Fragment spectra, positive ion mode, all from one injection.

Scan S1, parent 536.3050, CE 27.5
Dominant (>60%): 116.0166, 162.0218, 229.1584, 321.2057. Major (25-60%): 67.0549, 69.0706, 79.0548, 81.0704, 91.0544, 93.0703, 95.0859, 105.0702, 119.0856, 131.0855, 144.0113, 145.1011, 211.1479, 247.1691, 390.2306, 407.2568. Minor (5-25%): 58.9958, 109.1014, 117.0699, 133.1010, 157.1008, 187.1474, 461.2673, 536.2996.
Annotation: Ion formula probably C25H46NO11+. The call may need more than this one scan.
Peaks: m/z 67.0549 C5H7+ | m/z 69.0706 C5H9+ | m/z 79.0548 C6H7+ | m/z 81.0704 C6H9+ | m/z 91.0544 C7H7+ | m/z 93.0703 C7H9+ | m/z 95.0859 C7H11+ | m/z 105.0702 C8H9+ | m/z 109.1014 C8H13+ | m/z 117.0699 C9H9+ | m/z 119.0856 C9H11+ | m/z 131.0855 C10H11+ | m/z 133.1010 C10H13+ | m/z 145.1011 C11H13+ | m/z 157.1008 C12H13+ | m/z 187.1474 C14H19+ | m/z 211.1479 C16H19+ | m/z 229.1584 C16H21O+ | m/z 247.1691 C16H23O2+

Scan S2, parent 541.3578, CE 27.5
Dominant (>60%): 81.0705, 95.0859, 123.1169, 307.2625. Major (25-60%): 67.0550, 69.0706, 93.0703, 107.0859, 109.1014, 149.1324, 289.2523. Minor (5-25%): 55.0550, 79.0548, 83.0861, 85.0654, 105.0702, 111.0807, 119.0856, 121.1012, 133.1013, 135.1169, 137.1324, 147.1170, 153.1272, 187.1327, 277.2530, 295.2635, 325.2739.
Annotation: Ion formula probably C26H53O11+.
Peaks: m/z 55.0550 C4H7+ | m/z 67.0550 C5H7+ | m/z 69.0706 C5H9+ | m/z 79.0548 C6H7+ | m/z 81.0705 C6H9+ | m/z 83.0861 C6H11+ | m/z 85.0654 C5H9O+ | m/z 93.0703 C7H9+ | m/z 95.0859 C7H11+ | m/z 105.0702 C8H9+ | m/z 107.0859 C8H11+ | m/z 109.1014 C8H13+ | m/z 111.0807 C7H11O+ | m/z 119.0856 C9H11+ | m/z 121.1012 C9H13+ | m/z 123.1169 C9H15+ | m/z 133.1013 C10H13+ | m/z 135.1169 C10H15+ | m/z 137.1324 C10H17+ | m/z 147.1170 C11H15+ | m/z 149.1324 C11H17+ | m/z 153.1272 C10H17O+ | m/z 187.1327 C10H19O3+ | m/z 277.2530 C19H33O+ | m/z 289.2523 C20H33O+ | m/z 295.2635 C19H35O2+

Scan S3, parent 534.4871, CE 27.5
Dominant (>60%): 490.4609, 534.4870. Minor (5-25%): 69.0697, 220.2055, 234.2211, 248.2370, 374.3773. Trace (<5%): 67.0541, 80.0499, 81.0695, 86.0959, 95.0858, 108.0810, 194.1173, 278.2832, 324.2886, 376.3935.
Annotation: Ion formula probably C34H64NO3+.
Peaks: m/z 67.0541 C5H7+ | m/z 69.0697 C5H9+ | m/z 80.0499 C5H6N+ | m/z 81.0695 C6H9+ | m/z 194.1173 C11H16NO2+ | m/z 220.2055 C15H26N+ | m/z 234.2211 C16H28N+ | m/z 248.2370 C17H30N+ | m/z 374.3773 C26H48N+ | m/z 490.4609 C32H60NO2+ | m/z 534.4870 precursor

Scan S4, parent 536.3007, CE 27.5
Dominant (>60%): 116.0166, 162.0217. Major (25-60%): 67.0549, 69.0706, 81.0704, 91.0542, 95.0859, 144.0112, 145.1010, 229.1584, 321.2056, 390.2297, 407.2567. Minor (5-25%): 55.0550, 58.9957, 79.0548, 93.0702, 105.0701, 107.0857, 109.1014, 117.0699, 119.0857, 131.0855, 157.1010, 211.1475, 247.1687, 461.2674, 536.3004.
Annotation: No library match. Ranked ion formulas (unconfirmed): C27H47NNaO6S+ 0.11. Small ions: 157.1010 C12H13+, 145.1010 C11H13+, 131.0855 C10H11+, 119.0857 C9H11+, 117.0699 C9H9+, 109.1014 C8H13+, 107.0857 C8H11+, 105.0701 C8H9+, 95.0859 C7H11+, 93.0702 C7H9+, 91.0542 C7H7+, 81.0704 C6H9+, 79.0548 C6H7+, 69.0706 C5H9+, 67.0549 C5H7+. Possible markers: 91.0542 (benzyl or tropylium).

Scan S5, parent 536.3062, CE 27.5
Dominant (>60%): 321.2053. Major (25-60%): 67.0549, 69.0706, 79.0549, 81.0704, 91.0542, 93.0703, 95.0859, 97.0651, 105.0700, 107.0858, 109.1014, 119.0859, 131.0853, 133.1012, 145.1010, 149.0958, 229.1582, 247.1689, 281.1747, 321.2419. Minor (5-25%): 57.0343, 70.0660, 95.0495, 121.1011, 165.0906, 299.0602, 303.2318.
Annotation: Composition C25H46NO11+; not identified further.
Peaks: m/z 57.0343 C3H5O+ | m/z 67.0549 C5H7+ | m/z 69.0706 C5H9+ | m/z 79.0549 C6H7+ | m/z 81.0704 C6H9+ | m/z 91.0542 C7H7+ | m/z 93.0703 C7H9+ | m/z 95.0495 C6H7O+ | m/z 95.0859 C7H11+ | m/z 97.0651 C6H9O+ | m/z 105.0700 C8H9+ | m/z 107.0858 C8H11+ | m/z 109.1014 C8H13+ | m/z 119.0859 C9H11+ | m/z 121.1011 C9H13+ | m/z 131.0853 C10H11+ | m/z 133.1012 C10H13+ | m/z 145.1010 C11H13+ | m/z 149.0958 C10H13O+ | m/z 165.0906 C10H13O2+ | m/z 229.1582 C16H21O+ | m/z 247.1689 C16H23O2+ | m/z 281.1747 C16H25O4+ | m/z 299.0602 C9H15O11+ | m/z 321.2419 C20H33O3+

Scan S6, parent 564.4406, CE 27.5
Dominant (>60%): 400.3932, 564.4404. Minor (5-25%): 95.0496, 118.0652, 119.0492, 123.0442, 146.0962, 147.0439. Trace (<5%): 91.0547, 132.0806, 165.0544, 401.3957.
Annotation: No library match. Ranked ion formulas (unconfirmed): C37H58NO3+ 0.88. Assuming C37H58NO3+: peaks explained: 400.3932 C28H50N+, 165.0544 C9H9O3+, 147.0439 C9H7O2+, 146.0962 C10H12N+, 132.0806 C9H10N+, 123.0442 C7H7O2+, 119.0492 C8H7O+, 118.0652 C8H8N+, 95.0496 C6H7O+, 91.0547 C7H7+.

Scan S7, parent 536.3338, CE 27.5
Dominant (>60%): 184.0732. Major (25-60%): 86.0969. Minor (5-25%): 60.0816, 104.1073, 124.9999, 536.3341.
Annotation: Tentatively the lipid LPC 18:2;O (C26H50NO8P, [M+H]+).
Peaks: m/z 60.0816 C3H10N+ | m/z 86.0969 C5H12N+ | m/z 104.1073 C5H14NO+ | m/z 124.9999 C2H6O4P+ | m/z 184.0732 C5H15NO4P+ | m/z 536.3341 precursor

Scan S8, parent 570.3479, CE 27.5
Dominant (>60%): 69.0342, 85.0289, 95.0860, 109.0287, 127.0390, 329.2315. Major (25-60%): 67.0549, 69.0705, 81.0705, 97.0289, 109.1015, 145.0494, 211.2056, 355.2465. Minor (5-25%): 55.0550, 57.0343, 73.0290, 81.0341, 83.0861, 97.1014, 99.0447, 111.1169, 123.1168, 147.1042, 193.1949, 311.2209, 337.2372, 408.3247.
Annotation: [M+NH4]+ of C26H48O12; a weak lead is CCCCCCCCCCCCCC(=O)OCC1OC(OC2OC(CO)C(O)C(O)C2O)C(O)C(O)C1O or something close to it.
Peaks: m/z 55.0550 C4H7+ | m/z 57.0343 C3H5O+ | m/z 67.0549 C5H7+ | m/z 69.0342 C4H5O+ | m/z 69.0705 C5H9+ | m/z 73.0290 C3H5O2+ | m/z 81.0341 C5H5O+ | m/z 81.0705 C6H9+ | m/z 83.0861 C6H11+ | m/z 85.0289 C4H5O2+ | m/z 95.0860 C7H11+ | m/z 97.0289 C5H5O2+ | m/z 97.1014 C7H13+ | m/z 99.0447 C5H7O2+ | m/z 109.0287 C6H5O2+ | m/z 109.1015 C8H13+ | m/z 111.1169 C8H15+ | m/z 123.1168 C9H15+ | m/z 127.0390 C6H7O3+ | m/z 145.0494 C6H9O4+ | m/z 193.1949 C14H25+ | m/z 211.2056 C14H27O+ | m/z 311.2209 C18H31O4+ | m/z 329.2315 C18H33O5+ | m/z 408.3247 C25H44O4+•

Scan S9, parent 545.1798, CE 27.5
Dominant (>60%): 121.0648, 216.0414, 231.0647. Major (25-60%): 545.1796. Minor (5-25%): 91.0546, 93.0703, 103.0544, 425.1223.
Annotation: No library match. Ranked ion formulas (unconfirmed): C31H29O9+ 0.80. If right, neutral C31H28O9, [M+H]+. Assuming C31H29O9+: main product ions: 425.1223 C23H21O8+, 231.0647 C13H11O4+, 121.0648 C8H9O+, 103.0544 C8H7+, 93.0703 C7H9+, 91.0546 C7H7+.

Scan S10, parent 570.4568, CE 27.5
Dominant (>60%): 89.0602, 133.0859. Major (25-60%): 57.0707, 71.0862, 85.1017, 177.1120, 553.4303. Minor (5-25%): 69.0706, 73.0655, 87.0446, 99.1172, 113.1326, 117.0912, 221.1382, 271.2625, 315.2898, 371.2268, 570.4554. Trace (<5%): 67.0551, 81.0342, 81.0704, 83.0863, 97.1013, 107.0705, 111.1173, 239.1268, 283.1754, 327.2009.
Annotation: [M+NH4]+ of C29H60O9; a weak lead is CCCCCCCCCCCCCOCCOCCOCCOCCOCCOCCOCCOCCO or something close to it. Class: Organooxygen compounds.
Chance of each structure for C29H60O9 [M+NH4]+: CCCCCCCCCCCCCOCCOCCOCCOCCOCCOCCOCCOCCO: 0.41 | CC(C)CCCCCCCCCCOCCOCCOCCOCCOCCOCCOCCOCCO: 0.10 | something else: 0.49
Peaks: m/z 57.0707 C4H9+ | m/z 67.0551 C5H7+ | m/z 69.0706 C5H9+ | m/z 71.0862 C5H11+ | m/z 73.0655 C4H9O+ | m/z 81.0342 C5H5O+ | m/z 81.0704 C6H9+ | m/z 85.1017 C6H13+ | m/z 87.0446 C4H7O2+ | m/z 89.0602 C4H9O2+ | m/z 99.1172 C7H15+ | m/z 111.1173 C8H15+ | m/z 113.1326 C8H17+ | m/z 117.0912 C6H13O2+ | m/z 133.0859 C6H13O3+ | m/z 177.1120 C8H17O4+ | m/z 221.1382 C10H21O5+ | m/z 271.2625 C17H35O2+ | m/z 283.1754 C12H27O7+ | m/z 327.2009 C14H31O8+ | m/z 371.2268 C16H35O9+ | m/z 553.4303 C29H61O9+ | m/z 570.4554 precursor

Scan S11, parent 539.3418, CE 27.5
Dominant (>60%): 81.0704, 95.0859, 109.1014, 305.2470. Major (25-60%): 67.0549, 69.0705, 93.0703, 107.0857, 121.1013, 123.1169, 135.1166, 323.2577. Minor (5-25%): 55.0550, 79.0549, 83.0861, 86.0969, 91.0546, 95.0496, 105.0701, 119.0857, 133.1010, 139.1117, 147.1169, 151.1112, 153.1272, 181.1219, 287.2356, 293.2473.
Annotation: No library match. No confident formula. Small ions: 147.1169 C11H15+, 139.1117 C9H15O+, 135.1166 C10H15+, 133.1010 C10H13+, 123.1169 C9H15+, 121.1013 C9H13+, 119.0857 C9H11+, 109.1014 C8H13+, 107.0857 C8H11+, 105.0701 C8H9+, 95.0859 C7H11+, 95.0496 C6H7O+, 93.0703 C7H9+, 91.0546 C7H7+, 86.0969 C5H12N+, 83.0861 C6H11+, 81.0704 C6H9+, 79.0549 C6H7+, 69.0705 C5H9+, 67.0549 C5H7+, 55.0550 C4H7+. Possible markers: 91.0546 (benzyl or tropylium), 86.0969 (leucine or isoleucine immonium).

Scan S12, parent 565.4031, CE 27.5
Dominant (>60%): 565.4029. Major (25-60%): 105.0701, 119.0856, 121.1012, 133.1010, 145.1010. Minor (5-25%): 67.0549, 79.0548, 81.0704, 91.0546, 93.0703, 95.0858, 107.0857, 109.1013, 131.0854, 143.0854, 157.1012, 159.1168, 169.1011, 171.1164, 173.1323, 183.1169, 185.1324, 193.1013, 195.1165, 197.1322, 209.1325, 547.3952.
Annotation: [M+H]+ of C40H52O2; a weak lead is CC(C#CC1=C(C)CC(O)CC1(C)C)=CC=CC(C)=CC=CC=C(C)C=CC=C(C)C#CC1C(C)=CC(O)CC1(C)C or something close to it.
Chance of each structure: violaxanthin, CC(C=CC=C(C)C=CC12OC1(C)CC(O)CC2(C)C)=CC=CC=C(C)C=CC=C(C)C=CC12OC1(C)CC(O)CC2(C)C as [M+H-2H2O]+: 0.05 | CC(C#CC1=C(C)CC(O)CC1(C)C)=CC=CC(C)=CC=CC=C(C)C=CC=C(C)C#CC1C(C)=CC(O)CC1(C)C as [M+H]+: 0.05 | something else: 0.90
Peaks: m/z 67.0549 C5H7+ | m/z 79.0548 C6H7+ | m/z 81.0704 C6H9+ | m/z 91.0546 C7H7+ | m/z 93.0703 C7H9+ | m/z 95.0858 C7H11+ | m/z 105.0701 C8H9+ | m/z 107.0857 C8H11+ | m/z 109.1013 C8H13+ | m/z 119.0856 C9H11+ | m/z 121.1012 C9H13+ | m/z 131.0854 C10H11+ | m/z 133.1010 C10H13+ | m/z 143.0854 C11H11+ | m/z 145.1010 C11H13+ | m/z 157.1012 C12H13+ | m/z 159.1168 C12H15+ | m/z 169.1011 C13H13+ | m/z 171.1164 C13H15+ | m/z 173.1323 C13H17+ | m/z 183.1169 C14H15+ | m/z 185.1324 C14H17+ | m/z 193.1013 C15H13+ | m/z 195.1165 C15H15+ | m/z 197.1322 C15H17+ | m/z 209.1325 C16H17+ | m/z 547.3952 C40H51O+ | m/z 565.4029 precursor

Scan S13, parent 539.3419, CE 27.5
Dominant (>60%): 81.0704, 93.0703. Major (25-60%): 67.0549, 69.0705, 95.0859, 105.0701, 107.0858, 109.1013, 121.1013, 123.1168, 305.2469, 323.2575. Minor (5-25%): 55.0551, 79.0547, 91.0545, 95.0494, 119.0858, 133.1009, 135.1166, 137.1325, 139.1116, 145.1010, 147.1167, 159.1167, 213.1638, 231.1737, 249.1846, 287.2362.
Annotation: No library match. No confident formula. Small ions: 159.1167 C12H15+, 147.1167 C11H15+, 145.1010 C11H13+, 137.1325 C10H17+, 135.1166 C10H15+, 133.1009 C10H13+, 123.1168 C9H15+, 121.1013 C9H13+, 119.0858 C9H11+, 109.1013 C8H13+, 107.0858 C8H11+, 105.0701 C8H9+, 95.0859 C7H11+, 95.0494 C6H7O+, 93.0703 C7H9+, 91.0545 C7H7+, 81.0704 C6H9+, 79.0547 C6H7+, 69.0705 C5H9+, 67.0549 C5H7+.

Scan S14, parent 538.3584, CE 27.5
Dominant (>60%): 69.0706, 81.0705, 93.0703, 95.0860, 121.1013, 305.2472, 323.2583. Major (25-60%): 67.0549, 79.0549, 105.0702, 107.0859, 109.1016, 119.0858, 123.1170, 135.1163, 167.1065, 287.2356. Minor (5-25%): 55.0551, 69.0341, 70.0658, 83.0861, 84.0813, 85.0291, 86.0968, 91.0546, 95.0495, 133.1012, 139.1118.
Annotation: Ion formula probably C26H52NO10+.
Peaks: m/z 55.0551 C4H7+ | m/z 67.0549 C5H7+ | m/z 69.0341 C4H5O+ | m/z 69.0706 C5H9+ | m/z 79.0549 C6H7+ | m/z 81.0705 C6H9+ | m/z 83.0861 C6H11+ | m/z 85.0291 C4H5O2+ | m/z 91.0546 C7H7+ | m/z 93.0703 C7H9+ | m/z 95.0495 C6H7O+ | m/z 95.0860 C7H11+ | m/z 105.0702 C8H9+ | m/z 107.0859 C8H11+ | m/z 109.1016 C8H13+ | m/z 119.0858 C9H11+ | m/z 121.1013 C9H13+ | m/z 123.1170 C9H15+ | m/z 133.1012 C10H13+ | m/z 135.1163 C10H15+ | m/z 139.1118 C9H15O+ | m/z 167.1065 C10H15O2+

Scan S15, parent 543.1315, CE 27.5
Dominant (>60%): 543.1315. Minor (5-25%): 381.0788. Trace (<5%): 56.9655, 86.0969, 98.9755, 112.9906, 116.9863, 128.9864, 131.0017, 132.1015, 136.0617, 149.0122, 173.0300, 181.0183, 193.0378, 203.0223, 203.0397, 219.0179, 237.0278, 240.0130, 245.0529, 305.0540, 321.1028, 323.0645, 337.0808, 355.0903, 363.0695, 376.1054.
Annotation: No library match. No confident formula. Neutral losses: C6H10O5 to 381.0788, C6H12O6 to 363.0695. Small ions: 86.0969 C5H12N+.

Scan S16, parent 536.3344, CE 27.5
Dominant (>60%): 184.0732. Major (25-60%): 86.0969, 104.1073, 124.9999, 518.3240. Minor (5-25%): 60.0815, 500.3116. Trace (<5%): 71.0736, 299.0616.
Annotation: Tentatively the lipid LPC 18:2;O (C26H50NO8P, [M+H]+).
Peaks: m/z 60.0815 C3H10N+ | m/z 86.0969 C5H12N+ | m/z 104.1073 C5H14NO+ | m/z 124.9999 C2H6O4P+ | m/z 184.0732 C5H15NO4P+ | m/z 518.3240 C26H49NO7P+

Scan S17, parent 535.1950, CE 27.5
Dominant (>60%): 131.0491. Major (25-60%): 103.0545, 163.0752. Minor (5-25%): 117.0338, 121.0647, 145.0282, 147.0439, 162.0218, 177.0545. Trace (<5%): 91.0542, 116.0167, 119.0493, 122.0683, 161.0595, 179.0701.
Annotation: Ion formula probably C30H31O9+.
Peaks: m/z 91.0542 C7H7+ | m/z 103.0545 C8H7+ | m/z 117.0338 C8H5O+ | m/z 119.0493 C8H7O+ | m/z 121.0647 C8H9O+ | m/z 131.0491 C9H7O+ | m/z 145.0282 C9H5O2+ | m/z 147.0439 C9H7O2+ | m/z 163.0752 C10H11O2+ | m/z 177.0545 C10H9O3+

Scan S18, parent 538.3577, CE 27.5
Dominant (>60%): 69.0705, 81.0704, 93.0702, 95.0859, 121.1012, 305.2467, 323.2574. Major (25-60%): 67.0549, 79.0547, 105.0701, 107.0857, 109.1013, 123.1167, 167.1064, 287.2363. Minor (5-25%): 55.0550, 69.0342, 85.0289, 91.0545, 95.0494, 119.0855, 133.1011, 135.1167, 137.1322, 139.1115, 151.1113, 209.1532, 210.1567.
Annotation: Ion C26H52NO10+, likely [M+NH4]+ of C26H48O10; structure open.
Peaks: m/z 55.0550 C4H7+ | m/z 67.0549 C5H7+ | m/z 69.0342 C4H5O+ | m/z 69.0705 C5H9+ | m/z 79.0547 C6H7+ | m/z 81.0704 C6H9+ | m/z 85.0289 C4H5O2+ | m/z 91.0545 C7H7+ | m/z 93.0702 C7H9+ | m/z 95.0494 C6H7O+ | m/z 95.0859 C7H11+ | m/z 105.0701 C8H9+ | m/z 107.0857 C8H11+ | m/z 109.1013 C8H13+ | m/z 119.0855 C9H11+ | m/z 121.1012 C9H13+ | m/z 123.1167 C9H15+ | m/z 133.1011 C10H13+ | m/z 135.1167 C10H15+ | m/z 137.1322 C10H17+ | m/z 139.1115 C9H15O+ | m/z 151.1113 C10H15O+ | m/z 167.1064 C10H15O2+ | m/z 209.1532 C13H21O2+ | m/z 287.2363 C20H31O+

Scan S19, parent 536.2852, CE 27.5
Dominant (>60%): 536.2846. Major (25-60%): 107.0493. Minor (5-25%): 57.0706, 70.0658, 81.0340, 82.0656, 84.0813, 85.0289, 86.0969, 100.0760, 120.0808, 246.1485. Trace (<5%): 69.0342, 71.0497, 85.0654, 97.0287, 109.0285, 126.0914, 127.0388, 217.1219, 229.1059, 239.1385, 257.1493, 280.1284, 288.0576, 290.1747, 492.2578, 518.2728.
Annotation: Ion formula probably C28H42NO9+.
Peaks: m/z 57.0706 C4H9+ | m/z 69.0342 C4H5O+ | m/z 70.0658 C4H8N+ | m/z 71.0497 C4H7O+ | m/z 81.0340 C5H5O+ | m/z 82.0656 C5H8N+ | m/z 84.0813 C5H10N+ | m/z 85.0289 C4H5O2+ | m/z 85.0654 C5H9O+ | m/z 86.0969 C5H12N+ | m/z 97.0287 C5H5O2+ | m/z 100.0760 C5H10NO+ | m/z 107.0493 C7H7O+ | m/z 109.0285 C6H5O2+ | m/z 120.0808 C8H10N+ | m/z 126.0914 C7H12NO+ | m/z 127.0388 C6H7O3+ | m/z 217.1219 C14H17O2+ | m/z 246.1485 C15H20NO2+ | m/z 290.1747 C17H24NO3+ | m/z 536.2846 precursor

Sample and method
Study organism: Coriandrum sativum
Instrument: Q Exactive
Project: Reference metabolome of Coriandrum sativum, several tissues, redundant spectra removed
